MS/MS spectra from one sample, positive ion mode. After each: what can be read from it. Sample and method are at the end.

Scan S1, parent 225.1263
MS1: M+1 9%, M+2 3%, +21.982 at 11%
58.0651 <999> <C3H8N+>
168.0692 <545> <C5H14NO3S+ (C3H7N lost)>
225.1272 <372> <C8H21N2O3S+ precursor>
133.3068 <137>
58.3298 <136>
Assignment: The ion is C8H21N2O3S+. Class: Organic sulfonic acids and derivatives. RT = 834 s Collision energy 50.
Candidates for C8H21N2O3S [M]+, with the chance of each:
3-aminopropyl-dimethyl-(3-sulfopropyl)azanium, C[N+](C)(CCCN)CCCS(=O)(=O)O, p=0.30
not listed, p=0.70

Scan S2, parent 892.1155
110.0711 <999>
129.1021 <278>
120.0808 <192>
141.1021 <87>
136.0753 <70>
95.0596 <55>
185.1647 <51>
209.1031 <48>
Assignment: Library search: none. No confident formula. By mass alone: 141.1021 C7H13N2O+, 136.0753 C8H10NO+, 129.1021 C6H13N2O+, 120.0808 C8H10N+, 110.0711 C5H8N3+. Commonly read as 120.0808 (phenylalanine immonium), 110.0711 (histidine immonium), though other structures fit. The spectrum may be mixed. RT = 834 s Collision energy 50.

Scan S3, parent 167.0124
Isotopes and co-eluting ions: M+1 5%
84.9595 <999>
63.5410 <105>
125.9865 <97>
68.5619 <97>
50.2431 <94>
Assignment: Reads as inorganic or metal-containing ion. A better scan would help confirm this. RT = 835 s Collision energy 50.

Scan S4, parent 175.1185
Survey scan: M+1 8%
70.0650 <999> <C4H8N+>
60.0556 <494>
103.1741 <214>
44.3121 <195>
59.3275 <187>
Assignment: Likely Arginine, NC(N)=NCCCC(N)C(=O)O (C6H14N4O2, [M+H]+). RT = 835 s Collision energy 50.
Candidates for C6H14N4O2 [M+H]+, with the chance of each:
Arginine, NC(N)=NCCCC(N)C(=O)O, p=0.89
not listed, p=0.11

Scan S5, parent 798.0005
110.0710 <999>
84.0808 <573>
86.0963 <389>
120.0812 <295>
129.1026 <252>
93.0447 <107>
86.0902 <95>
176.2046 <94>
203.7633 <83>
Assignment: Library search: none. No confident formula. By mass alone: 110.0710 C5H8N3+, 93.0447 C5H5N2+, 86.0963 C5H12N+, 84.0808 C5H10N+. Commonly read as 110.0710 (histidine immonium), 86.0963 (leucine or isoleucine immonium), 84.0808 (lysine or pipecolate immonium), though other structures fit. RT = 835 s Collision energy 50.

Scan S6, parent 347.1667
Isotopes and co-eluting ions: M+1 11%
70.0652 <999> <C4H8N+>
232.1407 <523> <C8H18N5O3+>
88.0392 <497> <C3H6NO2+>
347.1690 <391> <C12H23N6O6+ precursor>
63.9712 <293>
206.2257 <280>
Assignment: Likely formula C12H22N6O6 ([M+H]+, ion C12H23N6O6+). A better scan would help confirm this. RT = 835 s Collision energy 50.

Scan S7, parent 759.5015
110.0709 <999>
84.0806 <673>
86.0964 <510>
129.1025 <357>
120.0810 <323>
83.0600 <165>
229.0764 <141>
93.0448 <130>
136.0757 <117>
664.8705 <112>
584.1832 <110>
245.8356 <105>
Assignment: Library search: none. No confident formula. By mass alone: 136.0757 C8H10NO+, 129.1025 C6H13N2O+, 120.0810 C8H10N+, 110.0709 C5H8N3+, 93.0448 C5H5N2+, 86.0964 C5H12N+, 84.0806 C5H10N+, 83.0600 C4H7N2+. Commonly read as 120.0810 (phenylalanine immonium), 110.0709 (histidine immonium), 86.0964 (leucine or isoleucine immonium), though other structures fit. The spectrum may be mixed. RT = 835 s Collision energy 50.

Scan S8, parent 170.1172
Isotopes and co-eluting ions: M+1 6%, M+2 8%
55.0543 <999> <C4H7+>
125.0968 <643> <C8H13O+ (CH3NO lost)>
67.0424 <564>
98.5980 <563>
44.7232 <557>
Assignment: The ion is C9H16NO2+. A better scan would help confirm this. RT = 835 s Collision energy 50.
Candidates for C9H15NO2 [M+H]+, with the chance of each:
3,3,5,5-tetramethylpiperidine-2,6-dione, CC1(C)CC(C)(C)C(=O)NC1=O, p=0.14
not listed, p=0.86

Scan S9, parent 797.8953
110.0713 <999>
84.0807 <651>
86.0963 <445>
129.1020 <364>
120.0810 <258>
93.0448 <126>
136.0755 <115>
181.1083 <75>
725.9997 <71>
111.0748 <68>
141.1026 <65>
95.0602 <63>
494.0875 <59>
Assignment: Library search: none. No confident formula. By mass alone: 136.0755 C8H10NO+, 129.1020 C6H13N2O+, 120.0810 C8H10N+, 110.0713 C5H8N3+, 95.0602 C5H7N2+, 93.0448 C5H5N2+, 86.0963 C5H12N+, 84.0807 C5H10N+. Commonly read as 120.0810 (phenylalanine immonium), 110.0713 (histidine immonium), 86.0963 (leucine or isoleucine immonium), though other structures fit. The spectrum may be mixed. RT = 836 s Collision energy 50.

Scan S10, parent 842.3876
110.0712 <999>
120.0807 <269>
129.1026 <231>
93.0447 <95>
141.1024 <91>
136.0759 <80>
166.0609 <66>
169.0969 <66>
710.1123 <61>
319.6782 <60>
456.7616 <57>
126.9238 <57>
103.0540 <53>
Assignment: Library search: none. No confident formula. By mass alone: 169.0969 C8H13N2O2+, 141.1024 C7H13N2O+, 136.0759 C8H10NO+, 129.1026 C6H13N2O+, 120.0807 C8H10N+, 110.0712 C5H8N3+, 103.0540 C8H7+, 93.0447 C5H5N2+. Commonly read as 120.0807 (phenylalanine immonium), 110.0712 (histidine immonium), though other structures fit. RT = 836 s Collision energy 50.

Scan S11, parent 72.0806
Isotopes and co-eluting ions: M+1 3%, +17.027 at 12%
72.0807 <999> <C4H10N+ precursor>
55.0542 <217> <C4H7+ (NH3 lost)>
44.0497 <61> <C2H6N+ (C2H4 lost)>
57.4110 <43>
56.8103 <42>
40.9386 <42>
Assignment: Likely formula C4H9N ([M+H]+, ion C4H10N+). RT = 837 s Collision energy 50.
Candidates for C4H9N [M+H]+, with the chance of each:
Pyrrolidine, C1CCNC1, p=0.18
not listed, p=0.82

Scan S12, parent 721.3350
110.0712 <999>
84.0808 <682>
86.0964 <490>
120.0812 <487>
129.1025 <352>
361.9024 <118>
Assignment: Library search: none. No confident formula. By mass alone: 129.1025 C6H13N2O+, 110.0712 C5H8N3+, 86.0964 C5H12N+, 84.0808 C5H10N+. Commonly read as 110.0712 (histidine immonium), 86.0964 (leucine or isoleucine immonium), 84.0808 (lysine or pipecolate immonium), though other structures fit. The spectrum may be mixed. RT = 837 s Collision energy 50.

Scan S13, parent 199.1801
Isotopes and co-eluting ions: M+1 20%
74.0965 <999> <C4H12N+>
177.3843 <244>
148.1653 <226>
101.2494 <190>
Assignment: Likely formula C11H22N2O ([M+H]+, ion C11H23N2O+). Class: Organic carbonic acids and derivatives. A better scan would help confirm this. RT = 837 s Collision energy 50.
Candidates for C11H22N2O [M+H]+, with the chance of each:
3-cyclohexyl-1,1-diethylurea, CCN(CC)C(=O)NC1CCCCC1, p=0.18
not listed, p=0.82

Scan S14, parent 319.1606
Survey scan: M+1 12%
84.0806 <999> <C5H10N+>
129.1023 <365> <C6H13N2O+>
130.0864 <328> <C6H12NO2+>
232.7131 <269>
125.5501 <249>
60.6008 <224>
59.1582 <222>
118.8058 <217>
Assignment: Likely formula C12H22N4O6 ([M+H]+, ion C12H23N4O6+). RT = 837 s Collision energy 50.
Candidates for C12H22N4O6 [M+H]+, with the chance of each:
glycylaspartyllysine, NCCCCC(NC(=O)C(CC(=O)O)NC(=O)CN)C(=O)O, p=0.09
aspartylglycyllysine, NCCCCC(NC(=O)CNC(=O)C(N)CC(=O)O)C(=O)O, p=0.04
not listed, p=0.87

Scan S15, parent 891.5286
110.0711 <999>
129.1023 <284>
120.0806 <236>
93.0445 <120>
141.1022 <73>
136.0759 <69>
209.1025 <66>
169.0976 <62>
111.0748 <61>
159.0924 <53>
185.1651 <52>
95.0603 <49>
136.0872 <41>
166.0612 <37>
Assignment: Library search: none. No confident formula. By mass alone: 141.1022 C7H13N2O+, 136.0759 C8H10NO+, 129.1023 C6H13N2O+, 120.0806 C8H10N+, 110.0711 C5H8N3+, 93.0445 C5H5N2+. Commonly read as 120.0806 (phenylalanine immonium), 110.0711 (histidine immonium), though other structures fit. The spectrum may be mixed. RT = 837 s Collision energy 50.

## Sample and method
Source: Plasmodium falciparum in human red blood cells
Instrument: Thermo Orbitrap Exploris 240
Time: 12 h
Treatment: vehicle (DMSO)
Material: red blood cells
Strain: PfD7-GFP
Health: infected
Run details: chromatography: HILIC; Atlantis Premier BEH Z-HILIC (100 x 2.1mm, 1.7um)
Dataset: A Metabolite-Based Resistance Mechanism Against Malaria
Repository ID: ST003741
